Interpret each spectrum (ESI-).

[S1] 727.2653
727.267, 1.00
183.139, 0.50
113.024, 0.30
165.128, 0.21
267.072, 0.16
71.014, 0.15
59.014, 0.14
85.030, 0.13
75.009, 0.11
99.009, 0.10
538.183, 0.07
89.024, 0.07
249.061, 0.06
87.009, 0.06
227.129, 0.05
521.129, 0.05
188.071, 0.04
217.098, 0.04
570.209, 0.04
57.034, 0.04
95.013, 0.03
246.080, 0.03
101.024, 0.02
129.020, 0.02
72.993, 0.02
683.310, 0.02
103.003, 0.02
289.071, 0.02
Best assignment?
Ion C30H47O20-, likely [M-H]- of C30H48O20; structure open. Collision energy 27.5.
Peak formulas, by exact mass: 57.034 = C3H5O- | 59.014 = C2H3O2- | 71.014 = C3H3O2- | 75.009 = C2H3O3- | 85.030 = C4H5O2- | 87.009 = C3H3O3- | 89.024 = C3H5O3- | 95.013 = C5H3O2- | 99.009 = C4H3O3- | 101.024 = C4H5O3- | 113.024 = C5H5O3- | 165.128 = C11H17O- | 183.139 = C11H19O2- | 227.129 = C12H19O4- | 267.072 = C9H15O9- | 727.267 = C30H47O20- (precursor)

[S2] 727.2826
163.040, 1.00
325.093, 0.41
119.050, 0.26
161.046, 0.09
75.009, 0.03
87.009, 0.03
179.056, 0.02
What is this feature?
Best ion formula, uncertain: C34H47O17-. Collision energy 27.5.
Peak formulas, by exact mass: 119.050 = C8H7O- | 161.046 = C6H9O5- | 163.040 = C9H7O3- | 325.093 = C15H17O8-

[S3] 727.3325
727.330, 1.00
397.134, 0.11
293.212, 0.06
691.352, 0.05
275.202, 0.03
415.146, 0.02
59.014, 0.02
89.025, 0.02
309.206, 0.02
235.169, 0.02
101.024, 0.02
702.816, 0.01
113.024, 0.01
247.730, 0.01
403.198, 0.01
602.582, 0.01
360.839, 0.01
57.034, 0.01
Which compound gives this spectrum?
By mass alone: 113.024 C5H5O3-, 101.024 C4H5O3-, 89.025 C3H5O3-, 59.014 C2H3O2-, 57.034 C3H5O-. No confident formula. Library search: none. Collision energy 27.5.

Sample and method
Species named by the depositors: Astragalus membranaceus
MS platform: Q Exactive
Study: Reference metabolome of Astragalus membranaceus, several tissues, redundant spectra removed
